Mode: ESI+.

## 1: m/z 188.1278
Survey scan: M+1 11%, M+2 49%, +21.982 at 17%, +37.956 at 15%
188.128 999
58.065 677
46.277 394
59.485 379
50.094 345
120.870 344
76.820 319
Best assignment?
Composition C9H18NO3+; not identified further. A better scan would help confirm this. Much of the strong signal is not assigned to this ion. Observed at 423 s. Collision energy 50.

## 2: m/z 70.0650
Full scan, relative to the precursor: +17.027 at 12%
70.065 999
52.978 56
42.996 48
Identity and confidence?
Composition C4H8N+; not identified further. May be an in-source fragment. Observed at 419 s. Collision energy 50.

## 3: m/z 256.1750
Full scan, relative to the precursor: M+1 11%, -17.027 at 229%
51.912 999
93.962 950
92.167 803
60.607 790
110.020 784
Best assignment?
Best ion formula, uncertain: C10H26NO6+. Another ion of the same compound would help confirm this. Much of the strong signal is not assigned to this ion. Observed at 420 s. Collision energy 50.

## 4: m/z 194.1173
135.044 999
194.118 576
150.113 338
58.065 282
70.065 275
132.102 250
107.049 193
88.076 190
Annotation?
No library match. No formula scored well. Neutral losses: C3H9N to 135.044. By mass alone: 132.102 C6H14NO2+, 107.049 C7H7O+, 88.076 C4H10NO+, 70.065 C4H8N+, 58.065 C3H8N+. The spectrum may be mixed. Observed at 423 s. Collision energy 50.

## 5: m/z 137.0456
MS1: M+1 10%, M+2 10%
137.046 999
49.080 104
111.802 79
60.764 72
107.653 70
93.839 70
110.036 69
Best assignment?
Composition C5H5N4O+; not identified further. A better scan would help confirm this. Observed at 422 s. Collision energy 50.

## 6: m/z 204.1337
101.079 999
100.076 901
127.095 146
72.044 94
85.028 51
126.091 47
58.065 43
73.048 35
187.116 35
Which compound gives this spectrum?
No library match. No formula scored well. By mass alone: 100.076 C5H10NO+, 85.028 C4H5O2+, 72.044 C3H6NO+. The spectrum may be mixed. Observed at 421 s. Collision energy 50.

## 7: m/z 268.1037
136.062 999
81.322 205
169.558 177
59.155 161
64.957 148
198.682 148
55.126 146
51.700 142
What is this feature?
Composition C10H14N5O4+; not identified further. A better scan would help confirm this. Much of the strong signal is not assigned to this ion. Observed at 423 s. Collision energy 50.

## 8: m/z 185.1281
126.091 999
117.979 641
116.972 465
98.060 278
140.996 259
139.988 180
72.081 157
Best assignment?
Ion C9H17N2O2+, likely [M+H]+ of C9H16N2O2; structure open. Much of the strong signal is not assigned to this ion. The spectrum may be mixed. Observed at 422 s. Collision energy 50.

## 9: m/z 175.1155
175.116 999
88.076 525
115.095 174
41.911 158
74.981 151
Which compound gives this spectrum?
Composition C8H16NO3+; not identified further. The selected precursor is its M+1 isotope peak. The spectrum may be mixed. Observed at 420 s. Collision energy 50.

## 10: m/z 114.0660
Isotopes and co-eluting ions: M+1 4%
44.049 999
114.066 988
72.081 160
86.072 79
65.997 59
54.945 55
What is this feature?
Ion C4H8N3O+, likely [M+H]+ of C4H7N3O; structure open. Observed at 420 s. Collision energy 50.
Chance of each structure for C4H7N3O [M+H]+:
  Creatinine, CN1CC(=O)NC1=N 34%
  none of these 66%

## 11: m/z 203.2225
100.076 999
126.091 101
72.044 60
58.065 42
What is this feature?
Best ion formula, uncertain: C10H27N4+. The spectrum may be mixed. Observed at 422 s. Collision energy 50.

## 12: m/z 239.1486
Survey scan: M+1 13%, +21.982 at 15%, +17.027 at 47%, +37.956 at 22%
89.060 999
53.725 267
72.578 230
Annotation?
Composition C10H23O6+; not identified further. A better scan would help confirm this. Observed at 423 s. Collision energy 50.
Chance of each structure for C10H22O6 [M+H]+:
  pentaethylene glycol, OCCOCCOCCOCCOCCO 47%
  none of these 53%

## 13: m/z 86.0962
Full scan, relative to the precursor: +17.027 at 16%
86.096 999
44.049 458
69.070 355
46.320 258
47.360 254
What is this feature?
Composition C5H12N+; not identified further. May be an in-source fragment. Observed at 423 s. Collision energy 50.

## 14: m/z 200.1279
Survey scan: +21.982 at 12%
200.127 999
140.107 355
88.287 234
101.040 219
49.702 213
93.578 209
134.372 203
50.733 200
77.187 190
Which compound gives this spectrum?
Composition C10H18NO3+; not identified further. A better scan would help confirm this. Observed at 422 s. Collision energy 50.

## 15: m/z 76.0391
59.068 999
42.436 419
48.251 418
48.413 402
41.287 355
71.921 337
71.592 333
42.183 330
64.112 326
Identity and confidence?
Best ion formula, uncertain: C2H6NO2+. A better scan would help confirm this. Much of the strong signal is not assigned to this ion. Observed at 421 s. Collision energy 50.

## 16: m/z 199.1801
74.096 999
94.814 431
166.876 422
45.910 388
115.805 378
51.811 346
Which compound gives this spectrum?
Ion C11H23N2O+, likely [M+H]+ of C11H22N2O; structure open. Much of the strong signal is not assigned to this ion. Observed at 419 s. Collision energy 50.

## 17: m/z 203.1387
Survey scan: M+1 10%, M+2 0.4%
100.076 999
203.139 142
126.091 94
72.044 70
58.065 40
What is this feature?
Tentatively N-Acetylisoputreanine, CC(=O)NCCCNCCCC(=O)O (C9H18N2O3, [M+H]+). Observed at 420 s. Collision energy 50.
Chance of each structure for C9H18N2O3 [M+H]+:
  N-Acetylisoputreanine, CC(=O)NCCCNCCCC(=O)O 68%
  none of these 32%

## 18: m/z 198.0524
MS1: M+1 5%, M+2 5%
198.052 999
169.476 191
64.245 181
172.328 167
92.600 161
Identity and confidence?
Composition C7H13KNO3+; not identified further. Another ion of the same compound would help confirm this. Observed at 422 s. Collision energy 50.

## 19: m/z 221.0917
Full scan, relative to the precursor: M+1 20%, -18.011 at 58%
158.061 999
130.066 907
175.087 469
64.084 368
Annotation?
Ion C11H13N2O3+, likely [M+H]+ of C11H12N2O3; structure open. Observed at 422 s. Collision energy 50.
Chance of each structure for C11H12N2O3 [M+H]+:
  Oxindolylalanine, NC(CC1C(=O)Nc2ccccc21)C(=O)O 24%
  5-hydroxy-l-tryptophan, NC(Cc1c[nH]c2ccc(O)cc12)C(=O)O 6%
  none of these 70%

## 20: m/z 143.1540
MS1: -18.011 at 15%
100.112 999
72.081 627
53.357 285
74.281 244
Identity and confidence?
Composition C8H19N2+; not identified further. Observed at 422 s. Collision energy 50.

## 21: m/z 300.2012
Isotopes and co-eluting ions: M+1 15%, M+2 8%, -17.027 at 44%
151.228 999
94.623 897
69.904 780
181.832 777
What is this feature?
Best ion formula, uncertain: C12H30NO7+. Another ion of the same compound would help confirm this. Much of the strong signal is not assigned to this ion. Observed at 421 s. Collision energy 50.

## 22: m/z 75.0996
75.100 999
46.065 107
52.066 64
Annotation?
Tentatively Diethylamine, CCNCC (C4H11N, [M+H]+). The selected precursor is its M+1 isotope peak. Observed at 420 s. Collision energy 50.

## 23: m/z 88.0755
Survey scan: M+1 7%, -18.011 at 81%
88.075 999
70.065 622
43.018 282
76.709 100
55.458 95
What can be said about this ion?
Ion C4H10NO+, likely [M+H]+ of C4H9NO; structure open. Observed at 421 s. Collision energy 50.
Chance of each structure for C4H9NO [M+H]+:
  Dimethylacetamide, CC(=O)N(C)C 12%
  3-aminobutan-2-one, CC(=O)C(C)N 7%
  pyrrolidin-3-ol, OC1CCNC1 4%
  2-(1-Aziridinyl)ethanol, OCCN1CC1 3%
  none of these 74%

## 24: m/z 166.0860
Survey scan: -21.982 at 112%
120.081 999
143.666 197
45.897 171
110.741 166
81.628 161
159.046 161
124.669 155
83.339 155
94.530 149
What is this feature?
Composition C9H12NO2+; not identified further. A better scan would help confirm this. Much of the strong signal is not assigned to this ion. Observed at 421 s. Collision energy 50.

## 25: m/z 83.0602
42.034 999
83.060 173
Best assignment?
Composition C4H7N2+; not identified further. A better scan would help confirm this. Observed at 420 s. Collision energy 50.

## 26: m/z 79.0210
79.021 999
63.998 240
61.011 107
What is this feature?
Best structure, with high confidence: Dimethyl sulfoxide, C[S+](C)[O-] (C2H6OS, [M+H]+). Observed at 420 s. Collision energy 50.
Chance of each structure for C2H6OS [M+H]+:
  Dimethyl sulfoxide, C[S+](C)[O-] 90%
  none of these 10%

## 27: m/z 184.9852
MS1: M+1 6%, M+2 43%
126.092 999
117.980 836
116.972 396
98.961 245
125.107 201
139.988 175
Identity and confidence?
Reads as inorganic or metal-containing ion. A better scan would help confirm this. Observed at 421 s. Collision energy 50.

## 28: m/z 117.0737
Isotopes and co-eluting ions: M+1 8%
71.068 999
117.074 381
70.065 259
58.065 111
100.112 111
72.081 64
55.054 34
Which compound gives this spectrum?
Composition C5H10NO2+; not identified further. The selected precursor is its M+1 isotope peak. Observed at 421 s. Collision energy 50.

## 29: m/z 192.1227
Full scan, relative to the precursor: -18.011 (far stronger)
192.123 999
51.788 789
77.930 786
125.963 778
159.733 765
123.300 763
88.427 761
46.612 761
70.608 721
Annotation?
Composition C8H18NO4+; not identified further. A better scan would help confirm this. Much of the strong signal is not assigned to this ion. Observed at 421 s. Collision energy 50.

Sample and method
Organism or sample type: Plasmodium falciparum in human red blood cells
Mass spectrometer: Thermo Orbitrap Exploris 240
Strain: PfD7-GFP
Material: red blood cells
Dose: 41 µM
Health: infected
Time: 12 h
Sample: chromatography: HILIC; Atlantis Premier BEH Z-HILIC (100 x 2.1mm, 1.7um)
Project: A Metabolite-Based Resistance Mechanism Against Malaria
